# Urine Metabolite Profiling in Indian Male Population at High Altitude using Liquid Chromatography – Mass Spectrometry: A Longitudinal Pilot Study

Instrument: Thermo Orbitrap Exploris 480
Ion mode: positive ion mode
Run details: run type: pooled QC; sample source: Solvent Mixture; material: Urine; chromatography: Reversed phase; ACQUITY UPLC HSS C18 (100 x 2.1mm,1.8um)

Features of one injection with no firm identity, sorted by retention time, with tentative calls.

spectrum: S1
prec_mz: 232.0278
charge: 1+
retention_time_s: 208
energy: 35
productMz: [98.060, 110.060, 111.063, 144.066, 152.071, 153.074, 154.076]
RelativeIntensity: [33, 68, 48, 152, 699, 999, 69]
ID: Composition C8H10NO5S+; not identified further. Much of the strong signal is not assigned to this ion.

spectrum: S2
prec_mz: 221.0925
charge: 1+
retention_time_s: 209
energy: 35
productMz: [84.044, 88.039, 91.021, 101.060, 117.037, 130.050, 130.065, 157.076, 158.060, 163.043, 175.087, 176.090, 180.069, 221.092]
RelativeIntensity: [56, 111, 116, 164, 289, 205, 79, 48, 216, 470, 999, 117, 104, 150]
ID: Tentatively Oxindolylalanine, NC(CC1C(=O)Nc2ccccc21)C(=O)O (C11H12N2O3, [M+H]+). Confidence 0.64.
Ranked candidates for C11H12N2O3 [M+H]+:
- Oxindolylalanine, NC(CC1C(=O)Nc2ccccc21)C(=O)O 64%
- O=C(O)C1CC2c3ccccc3NOC2N1 5%
- not listed 31%
Assigned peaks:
- m/z 84.044 C4H6NO+
- m/z 88.039 C3H6NO2+
- m/z 101.060 C5H9O2+
- m/z 130.050 C5H8NO3+ loss of C6H5N
- m/z 130.065 C9H8N+ loss of C2H5NO3
- m/z 157.076 C10H9N2+ loss of CH2O2 + H2O
- m/z 158.060 C10H8NO+ loss of CH5NO2
- m/z 175.087 C10H11N2O+ loss of CH2O2
- m/z 221.092 precursor

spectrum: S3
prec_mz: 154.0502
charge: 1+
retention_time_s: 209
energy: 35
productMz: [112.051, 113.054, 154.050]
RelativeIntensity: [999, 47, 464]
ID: Composition C7H8NO3+; not identified further. This scan alone may not settle the call. The spectrum may be mixed.

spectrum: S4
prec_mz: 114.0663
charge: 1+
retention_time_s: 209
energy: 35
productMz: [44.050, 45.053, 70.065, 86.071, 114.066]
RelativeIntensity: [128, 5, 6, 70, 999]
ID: Ion C4H8N3O+, likely [M+H]+ of C4H7N3O; structure open. Confidence 0.88.
Ranked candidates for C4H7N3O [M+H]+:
- Creatinine, Cn1cc(O)nc1N 13%
- not listed 87%
Assigned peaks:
- m/z 44.050 C2H6N+ loss of C2H2N2O
- m/z 86.071 C3H8N3+ loss of CO
- m/z 114.066 precursor

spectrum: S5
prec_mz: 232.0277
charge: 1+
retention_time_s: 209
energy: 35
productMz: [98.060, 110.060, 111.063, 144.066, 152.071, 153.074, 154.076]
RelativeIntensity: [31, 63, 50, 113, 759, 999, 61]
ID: Composition C8H10NO5S+; not identified further. Much of the strong signal is not assigned to this ion.

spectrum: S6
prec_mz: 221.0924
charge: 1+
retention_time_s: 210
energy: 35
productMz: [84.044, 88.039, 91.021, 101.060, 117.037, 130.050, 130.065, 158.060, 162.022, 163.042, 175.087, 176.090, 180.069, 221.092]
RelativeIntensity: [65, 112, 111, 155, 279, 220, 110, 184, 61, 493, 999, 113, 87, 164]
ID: Tentatively Oxindolylalanine, NC(CC1C(=O)Nc2ccccc21)C(=O)O (C11H12N2O3, [M+H]+). Confidence 0.64.
Ranked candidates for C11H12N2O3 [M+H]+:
- Oxindolylalanine, NC(CC1C(=O)Nc2ccccc21)C(=O)O 64%
- O=C(O)C1CC2c3ccccc3NOC2N1 5%
- not listed 31%
Assigned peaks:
- m/z 84.044 C4H6NO+
- m/z 88.039 C3H6NO2+
- m/z 101.060 C5H9O2+
- m/z 130.050 C5H8NO3+ loss of C6H5N
- m/z 130.065 C9H8N+ loss of C2H5NO3
- m/z 158.060 C10H8NO+ loss of CH5NO2
- m/z 175.087 C10H11N2O+ loss of CH2O2
- m/z 221.092 precursor

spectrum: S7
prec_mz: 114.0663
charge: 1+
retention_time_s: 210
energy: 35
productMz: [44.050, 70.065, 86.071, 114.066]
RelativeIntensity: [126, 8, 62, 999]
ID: Ion C4H8N3O+, likely [M+H]+ of C4H7N3O; structure open. Confidence 0.78.
Ranked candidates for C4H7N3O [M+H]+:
- Creatinine, CN1CC(=O)NC1=N 31%
- not listed 69%
Assigned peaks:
- m/z 44.050 C2H6N+ loss of C2H2N2O
- m/z 86.071 C3H8N3+ loss of CO
- m/z 114.066 precursor

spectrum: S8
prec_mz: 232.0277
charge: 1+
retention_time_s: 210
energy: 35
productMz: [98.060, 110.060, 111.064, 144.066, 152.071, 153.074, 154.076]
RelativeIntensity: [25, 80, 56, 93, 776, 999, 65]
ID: Composition C8H10NO5S+; not identified further. Much of the strong signal is not assigned to this ion.

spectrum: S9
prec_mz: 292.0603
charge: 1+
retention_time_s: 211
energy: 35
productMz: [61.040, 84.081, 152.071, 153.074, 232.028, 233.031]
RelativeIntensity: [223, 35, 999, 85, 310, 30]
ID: Ion formula probably C9H14N3O6S+. Confidence 0.85.
Assigned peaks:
- m/z 152.071 C8H10NO2+
- m/z 232.028 C8H10NO5S+ loss of CH4N2O

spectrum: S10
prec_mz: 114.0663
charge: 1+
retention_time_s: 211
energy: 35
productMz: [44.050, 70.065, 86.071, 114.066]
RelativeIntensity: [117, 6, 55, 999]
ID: Ion C4H8N3O+, likely [M+H]+ of C4H7N3O; structure open. Confidence 0.85.
Ranked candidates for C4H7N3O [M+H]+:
- Creatinine, CN1CC(=O)NC1=N 30%
- not listed 70%
Assigned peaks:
- m/z 44.050 C2H6N+ loss of C2H2N2O
- m/z 86.071 C3H8N3+ loss of CO
- m/z 114.066 precursor

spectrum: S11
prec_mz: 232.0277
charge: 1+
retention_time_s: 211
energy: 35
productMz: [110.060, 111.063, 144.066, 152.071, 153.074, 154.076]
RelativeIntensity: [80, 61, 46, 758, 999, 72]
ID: Composition C8H10NO5S+; not identified further. Much of the strong signal is not assigned to this ion.

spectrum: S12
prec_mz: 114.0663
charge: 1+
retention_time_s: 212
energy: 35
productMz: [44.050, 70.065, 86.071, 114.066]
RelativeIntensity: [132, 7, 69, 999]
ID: Ion C4H8N3O+, likely [M+H]+ of C4H7N3O; structure open. Confidence 0.83.
Ranked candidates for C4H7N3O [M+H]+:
- Creatinine, CN1CC(=O)NC1=N 31%
- not listed 69%
Assigned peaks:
- m/z 44.050 C2H6N+ loss of C2H2N2O
- m/z 86.071 C3H8N3+ loss of CO
- m/z 114.066 precursor

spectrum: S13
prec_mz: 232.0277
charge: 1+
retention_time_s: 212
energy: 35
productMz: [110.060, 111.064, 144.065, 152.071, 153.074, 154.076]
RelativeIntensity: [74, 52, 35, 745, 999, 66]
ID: Composition C8H10NO5S+; not identified further. Much of the strong signal is not assigned to this ion.

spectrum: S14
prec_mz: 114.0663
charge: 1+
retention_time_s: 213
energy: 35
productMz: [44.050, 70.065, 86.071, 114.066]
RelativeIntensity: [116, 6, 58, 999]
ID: Ion C4H8N3O+, likely [M+H]+ of C4H7N3O; structure open. Confidence 0.85.
Ranked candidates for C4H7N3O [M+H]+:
- Creatinine, CN1CC(=O)NC1=N 30%
- not listed 70%
Assigned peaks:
- m/z 44.050 C2H6N+ loss of C2H2N2O
- m/z 86.071 C3H8N3+ loss of CO
- m/z 114.066 precursor

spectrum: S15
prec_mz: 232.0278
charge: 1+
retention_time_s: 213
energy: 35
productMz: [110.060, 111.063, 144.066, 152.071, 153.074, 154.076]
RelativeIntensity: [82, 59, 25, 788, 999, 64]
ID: Composition C8H10NO5S+; not identified further. Much of the strong signal is not assigned to this ion.

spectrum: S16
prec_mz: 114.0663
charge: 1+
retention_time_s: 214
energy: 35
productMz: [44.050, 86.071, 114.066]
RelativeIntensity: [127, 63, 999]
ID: [M+H]+ of C4H7N3O, probably Creatinine, CN1CC(=O)NC1=N. Confidence 0.85.
Ranked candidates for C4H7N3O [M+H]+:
- Creatinine, CN1CC(=O)NC1=N 85%
- not listed 15%
Assigned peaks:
- m/z 44.050 C2H6N+ loss of C2H2N2O
- m/z 86.071 C3H8N3+ loss of CO
- m/z 114.066 precursor

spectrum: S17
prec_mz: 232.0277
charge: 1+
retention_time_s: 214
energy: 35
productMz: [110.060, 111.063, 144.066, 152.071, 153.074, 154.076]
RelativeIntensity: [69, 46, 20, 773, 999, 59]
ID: Composition C8H10NO5S+; not identified further. Much of the strong signal is not assigned to this ion.

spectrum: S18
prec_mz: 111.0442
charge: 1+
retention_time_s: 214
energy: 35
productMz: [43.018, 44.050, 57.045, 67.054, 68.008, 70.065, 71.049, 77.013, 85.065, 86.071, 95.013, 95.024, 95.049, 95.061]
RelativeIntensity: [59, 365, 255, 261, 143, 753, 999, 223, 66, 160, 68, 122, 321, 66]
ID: By mass alone: 95.049 C6H7O+, 95.024 C4H3N2O+, 95.013 C5H3O2+, 71.049 C4H7O+, 67.054 C5H7+, 57.045 C2H5N2+, 43.018 C2H3O+. Formula: undetermined. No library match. The spectrum may be mixed.

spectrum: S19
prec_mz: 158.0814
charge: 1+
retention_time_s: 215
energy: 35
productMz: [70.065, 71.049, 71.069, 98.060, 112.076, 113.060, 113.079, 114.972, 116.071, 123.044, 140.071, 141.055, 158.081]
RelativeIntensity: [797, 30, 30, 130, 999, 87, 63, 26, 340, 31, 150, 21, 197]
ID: [M+H]+ of C7H11NO3, probably N-acetylproline, CC(=O)N1CCCC1C(=O)O. Confidence 0.81.
Ranked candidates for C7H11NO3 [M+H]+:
- N-acetylproline, CC(=O)N1CCCC1C(=O)O 81%
- not listed 19%
Assigned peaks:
- m/z 70.065 C4H8N+ pyrrolinium (proline/pyrrolidine immonium)
- m/z 98.060 C5H8NO+ loss of C2H4O2
- m/z 112.076 C6H10NO+ loss of CH2O2
- m/z 113.060 C6H9O2+ loss of CH3NO
- m/z 116.071 C5H10NO2+ loss of C2H2O
- m/z 140.071 C7H10NO2+ loss of H2O
- m/z 158.081 precursor

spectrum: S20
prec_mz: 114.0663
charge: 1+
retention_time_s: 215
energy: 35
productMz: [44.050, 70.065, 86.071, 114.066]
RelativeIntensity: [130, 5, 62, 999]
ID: Ion C4H8N3O+, likely [M+H]+ of C4H7N3O; structure open. Confidence 0.85.
Ranked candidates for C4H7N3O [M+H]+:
- Creatinine, CN1CC(=O)NC1=N 30%
- not listed 70%
Assigned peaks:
- m/z 44.050 C2H6N+ loss of C2H2N2O
- m/z 86.071 C3H8N3+ loss of CO
- m/z 114.066 precursor

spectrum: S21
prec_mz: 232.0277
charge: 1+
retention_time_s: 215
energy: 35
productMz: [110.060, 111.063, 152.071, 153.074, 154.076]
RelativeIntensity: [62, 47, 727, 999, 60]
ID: Composition C8H10NO5S+; not identified further. Much of the strong signal is not assigned to this ion.

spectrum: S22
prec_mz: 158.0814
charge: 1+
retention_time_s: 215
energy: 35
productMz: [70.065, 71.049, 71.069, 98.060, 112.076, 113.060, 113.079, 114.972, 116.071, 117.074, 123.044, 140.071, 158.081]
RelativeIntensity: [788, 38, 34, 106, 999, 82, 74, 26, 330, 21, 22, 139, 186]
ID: [M+H]+ of C7H11NO3, probably N-acetylproline, CC(=O)N1CCCC1C(=O)O. Class: Carboxylic acids and derivatives. Confidence 0.81.
Ranked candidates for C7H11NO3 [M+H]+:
- N-acetylproline, CC(=O)N1CCCC1C(=O)O 81%
- not listed 19%
Assigned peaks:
- m/z 70.065 C4H8N+ pyrrolinium (proline/pyrrolidine immonium)
- m/z 98.060 C5H8NO+ loss of C2H4O2
- m/z 112.076 C6H10NO+ loss of CH2O2
- m/z 113.060 C6H9O2+ loss of CH3NO
- m/z 116.071 C5H10NO2+ loss of C2H2O
- m/z 140.071 C7H10NO2+ loss of H2O
- m/z 158.081 precursor

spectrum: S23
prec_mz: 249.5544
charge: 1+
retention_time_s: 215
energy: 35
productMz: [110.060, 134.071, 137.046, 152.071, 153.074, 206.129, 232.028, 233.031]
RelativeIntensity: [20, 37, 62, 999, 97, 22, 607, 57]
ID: Formula: undetermined. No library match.

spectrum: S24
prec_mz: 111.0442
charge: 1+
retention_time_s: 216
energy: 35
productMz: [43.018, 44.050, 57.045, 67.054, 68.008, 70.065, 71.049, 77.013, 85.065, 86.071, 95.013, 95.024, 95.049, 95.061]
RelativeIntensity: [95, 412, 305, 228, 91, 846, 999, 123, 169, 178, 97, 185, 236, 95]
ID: By mass alone: 95.049 C6H7O+, 95.024 C4H3N2O+, 95.013 C5H3O2+, 71.049 C4H7O+, 67.054 C5H7+, 57.045 C2H5N2+, 43.018 C2H3O+. Formula: undetermined. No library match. The spectrum may be mixed.

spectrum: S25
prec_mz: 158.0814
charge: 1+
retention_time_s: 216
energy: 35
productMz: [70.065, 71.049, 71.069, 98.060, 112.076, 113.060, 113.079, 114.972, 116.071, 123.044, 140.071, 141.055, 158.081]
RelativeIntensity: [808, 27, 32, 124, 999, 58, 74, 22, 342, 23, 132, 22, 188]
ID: [M+H]+ of C7H11NO3, probably N-acetylproline, CC(=O)N1CCCC1C(=O)O. Confidence 0.81.
Ranked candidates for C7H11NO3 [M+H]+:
- N-acetylproline, CC(=O)N1CCCC1C(=O)O 81%
- not listed 19%
Assigned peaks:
- m/z 70.065 C4H8N+ pyrrolinium (proline/pyrrolidine immonium)
- m/z 98.060 C5H8NO+ loss of C2H4O2
- m/z 112.076 C6H10NO+ loss of CH2O2
- m/z 113.060 C6H9O2+ loss of CH3NO
- m/z 116.071 C5H10NO2+ loss of C2H2O
- m/z 140.071 C7H10NO2+ loss of H2O
- m/z 158.081 precursor

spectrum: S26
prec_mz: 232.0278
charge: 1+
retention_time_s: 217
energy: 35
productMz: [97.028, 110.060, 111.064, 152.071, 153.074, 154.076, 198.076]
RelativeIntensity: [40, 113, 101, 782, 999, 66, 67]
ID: Composition C8H10NO5S+; not identified further. Much of the strong signal is not assigned to this ion.

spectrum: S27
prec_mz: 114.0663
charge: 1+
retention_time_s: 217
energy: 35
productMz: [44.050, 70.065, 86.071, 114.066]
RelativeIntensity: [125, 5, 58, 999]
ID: Ion C4H8N3O+, likely [M+H]+ of C4H7N3O; structure open. Confidence 0.82.
Ranked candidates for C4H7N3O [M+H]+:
- Creatinine, CN1CC(=O)NC1=N 30%
- not listed 70%
Assigned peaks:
- m/z 44.050 C2H6N+ loss of C2H2N2O
- m/z 86.071 C3H8N3+ loss of CO
- m/z 114.066 precursor

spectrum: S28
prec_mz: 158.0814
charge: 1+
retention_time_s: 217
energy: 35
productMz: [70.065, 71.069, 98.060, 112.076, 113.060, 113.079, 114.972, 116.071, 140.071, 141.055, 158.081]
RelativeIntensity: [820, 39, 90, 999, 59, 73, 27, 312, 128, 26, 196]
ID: [M+H]+ of C7H11NO3, probably N-acetylproline, CC(=O)N1CCCC1C(=O)O. Confidence 0.81.
Ranked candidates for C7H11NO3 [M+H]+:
- N-acetylproline, CC(=O)N1CCCC1C(=O)O 81%
- not listed 19%
Assigned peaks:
- m/z 70.065 C4H8N+ pyrrolinium (proline/pyrrolidine immonium)
- m/z 98.060 C5H8NO+ loss of C2H4O2
- m/z 112.076 C6H10NO+ loss of CH2O2
- m/z 113.060 C6H9O2+ loss of CH3NO
- m/z 116.071 C5H10NO2+ loss of C2H2O
- m/z 140.071 C7H10NO2+ loss of H2O
- m/z 158.081 precursor

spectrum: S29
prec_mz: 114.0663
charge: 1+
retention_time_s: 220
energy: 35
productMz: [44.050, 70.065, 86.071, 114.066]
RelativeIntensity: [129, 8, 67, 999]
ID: Ion C4H8N3O+, likely [M+H]+ of C4H7N3O; structure open. Confidence 0.85.
Ranked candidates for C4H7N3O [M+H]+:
- Creatinine, CN1CC(=O)NC1=N 30%
- not listed 70%
Assigned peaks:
- m/z 44.050 C2H6N+ loss of C2H2N2O
- m/z 86.071 C3H8N3+ loss of CO
- m/z 114.066 precursor
